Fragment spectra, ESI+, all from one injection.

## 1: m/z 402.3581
S over 40%: [402.3576 [C23H48NO4+ (precursor)] 283.2631 [C18H35O2+]]
W up to 10%: [398.7532 315.9956 84.1158]
Annotation: Best ion formula, uncertain: C23H48NO4+. Estimated probability 0.52. The spectrum may be mixed. tR 257 s. CE 23.

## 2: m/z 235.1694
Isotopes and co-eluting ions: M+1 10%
S over 40%: [235.1691 [C15H23O2+ (precursor)]]
W up to 10%: [153.8379 123.1172 [C9H15+] 110.9206 90.0683]
Annotation: Ion C15H23O2+, likely [M+H]+ of C15H22O2; structure open. Estimated probability 0.76. tR 259 s. CE 23.
Chance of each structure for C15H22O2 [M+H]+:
- Polygodial, CC1(C)CCCC2(C)C(C=O)C(C=O)=CCC12 0.30
- 1-(4-hydroxyphenyl)-7-methyloctan-1-one, CC(C)CCCCCC(=O)c1ccc(O)cc1 0.03
- not listed 0.67

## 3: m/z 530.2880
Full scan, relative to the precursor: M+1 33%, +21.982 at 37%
S over 40%: [471.2491 [C24H40O7P+ (C2H5NO lost)] 389.2684 [C24H37O4+]]
M 10 to 40%: [403.0221 248.0251 202.9798 146.9816 143.8830 121.9005 103.0391 [C4H7O3+]]
Annotation: Best ion formula, uncertain: C26H45NO8P+. tR 256 s. CE 23.

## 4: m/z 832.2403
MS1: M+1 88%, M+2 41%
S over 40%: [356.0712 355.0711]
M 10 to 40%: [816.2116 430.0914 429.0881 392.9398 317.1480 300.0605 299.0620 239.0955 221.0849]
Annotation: Likely siloxane background ion. Estimated probability 0.95. tR 258 s. CE 23.

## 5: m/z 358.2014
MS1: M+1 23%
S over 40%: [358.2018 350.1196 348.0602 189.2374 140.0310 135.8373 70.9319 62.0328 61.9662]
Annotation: Best ion formula, uncertain: C21H28NO4+. A better scan would help confirm this. tR 256 s. CE 23.

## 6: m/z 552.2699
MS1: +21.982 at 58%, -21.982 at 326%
S over 40%: [552.2690 [C26H44NNaO8P+ (precursor)] 509.2261 [C24H39NaO8P+ (C2H5N lost)] 164.0084 [C2H8NNaO4P+]]
M 10 to 40%: [463.2223 [C23H37NaO6P+ (C3H7NO2 lost)] 411.2502 [C24H36NaO4+] 120.9661]
W up to 10%: [179.1432 [C12H19O+] 73.9560 63.9657]
Annotation: Best ion formula, uncertain: C26H44NNaO8P+. tR 258 s. CE 23.

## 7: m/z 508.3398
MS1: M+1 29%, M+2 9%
S over 40%: [184.0733 [C5H15NO4P+]]
M 10 to 40%: [508.3381 [C25H51NO7P+ (precursor)]]
W up to 10%: [490.3291]
Annotation: Likely the lipid LPC 17:1 (C25H50NO7P, [M+H]+). Estimated probability 0.72. tR 254 s. CE 23.

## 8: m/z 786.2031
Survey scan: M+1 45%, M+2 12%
S over 40%: [769.1760 [C40H33O16+ (NH3 lost)]]
M 10 to 40%: [193.0496 [C10H9O4+]]
W up to 10%: [770.1799]
Annotation: [M+NH4]+ of C40H32O16, probably O=C1OCCOC(=O)c2ccc(cc2)C(=O)OCCOC(=O)c2ccc(cc2)C(=O)OCCOC(=O)c2ccc(cc2)C(=O)OCCOC(=O)c2ccc1cc2. Estimated probability 0.72. tR 259 s. CE 23.
Chance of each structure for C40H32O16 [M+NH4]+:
- O=C1OCCOC(=O)c2ccc(cc2)C(=O)OCCOC(=O)c2ccc(cc2)C(=O)OCCOC(=O)c2ccc(cc2)C(=O)OCCOC(=O)c2ccc1cc2 0.72
- not listed 0.28

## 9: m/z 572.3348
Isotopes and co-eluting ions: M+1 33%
S over 40%: [184.0732 [C5H15NO4P+]]
M 10 to 40%: [572.3348 [C29H51NO8P+ (precursor)]]
W up to 10%: [543.1617 418.2918 405.0977 350.7262 201.9429 133.0860 89.0597 74.9748]
Annotation: Best ion formula, uncertain: C29H51NO8P+. A better scan would help confirm this. Estimated probability 0.71. tR 254 s. CE 23.

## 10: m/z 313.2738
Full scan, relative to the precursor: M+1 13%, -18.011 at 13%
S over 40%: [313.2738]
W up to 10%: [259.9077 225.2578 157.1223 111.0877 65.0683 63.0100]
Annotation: Best ion formula, uncertain: C19H37O3+. A better scan would help confirm this. tR 258 s. CE 23.

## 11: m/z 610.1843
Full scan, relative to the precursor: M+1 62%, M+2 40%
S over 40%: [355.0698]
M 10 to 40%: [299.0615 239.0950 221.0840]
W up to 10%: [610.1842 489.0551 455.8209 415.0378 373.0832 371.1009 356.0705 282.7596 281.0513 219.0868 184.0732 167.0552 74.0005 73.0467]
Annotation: Likely siloxane background ion. Estimated probability 0.95. tR 261 s. CE 23.

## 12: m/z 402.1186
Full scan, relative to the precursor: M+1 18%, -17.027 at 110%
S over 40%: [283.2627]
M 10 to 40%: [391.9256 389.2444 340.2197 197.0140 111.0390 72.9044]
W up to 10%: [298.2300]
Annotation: Best ion formula, uncertain: C20H20NO8+. This ion alone may not settle the call. tR 259 s. CE 23.

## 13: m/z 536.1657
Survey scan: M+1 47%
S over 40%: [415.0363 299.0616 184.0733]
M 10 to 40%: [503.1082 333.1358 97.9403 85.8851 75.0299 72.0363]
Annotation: Likely siloxane background ion. Estimated probability 0.95. tR 258 s. CE 23.

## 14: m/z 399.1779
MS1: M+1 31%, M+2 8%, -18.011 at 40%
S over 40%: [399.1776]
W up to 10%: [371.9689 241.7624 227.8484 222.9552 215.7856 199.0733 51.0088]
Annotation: Best ion formula, uncertain: C21H28NaO6+. A better scan would help confirm this. tR 257 s. CE 23.

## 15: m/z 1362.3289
S over 40%: [1345.3021 [C70H57O28+ (NH3 lost)]]
M 10 to 40%: [1175.2451 [C62H47O24+] 983.1987 [C59H35O15+] 769.1758 577.1345 385.0913 [C20H17O8+] 193.0495 [C10H9O4+]]
W up to 10%: [1346.3108 1176.2467 1013.5212 984.2006 792.1693 791.1586 770.1741 757.3339 239.9179 142.0371]
Annotation: [M+NH4]+ of C70H56O28; a weak lead is O=C1OCCOC(=O)c2ccc(cc2)C(=O)OCCOC(=O)c2ccc(cc2)C(=O)OCCOC(=O)c2ccc(cc2)C(=O)OCCOC(=O)c2ccc(cc2)C(=O)OCCOC(=O)c2ccc(cc2)C(=O)OCCOC(=O)c2ccc(cc2)C(=O)OCCOC(=O)c2ccc1cc2 or something close to it. Estimated probability 0.51. tR 255 s. CE 23.
Chance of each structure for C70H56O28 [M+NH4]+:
- O=C1OCCOC(=O)c2ccc(cc2)C(=O)OCCOC(=O)c2ccc(cc2)C(=O)OCCOC(=O)c2ccc(cc2)C(=O)OCCOC(=O)c2ccc(cc2)C(=O)OCCOC(=O)c2ccc(cc2)C(=O)OCCOC(=O)c2ccc(cc2)C(=O)OCCOC(=O)c2ccc1cc2 0.18
- not listed 0.82

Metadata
Sample origin: Homo sapiens
Acquired on: Thermo Orbitrap Exploris 240
Preparation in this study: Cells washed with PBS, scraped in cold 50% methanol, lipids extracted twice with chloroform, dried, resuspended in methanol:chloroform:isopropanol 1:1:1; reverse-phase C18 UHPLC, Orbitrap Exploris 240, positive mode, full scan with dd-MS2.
Sample metadata: strain: HFF-hTERT fibroblasts; time: 24 hours post infection; material: cultured fibroblast cells; treatment: HCMV infection (TB40/E-GFP); chromatography: Reversed phase; Phenomenex Kinetex C18 (100 x 2.1mm,2.6um)
Title: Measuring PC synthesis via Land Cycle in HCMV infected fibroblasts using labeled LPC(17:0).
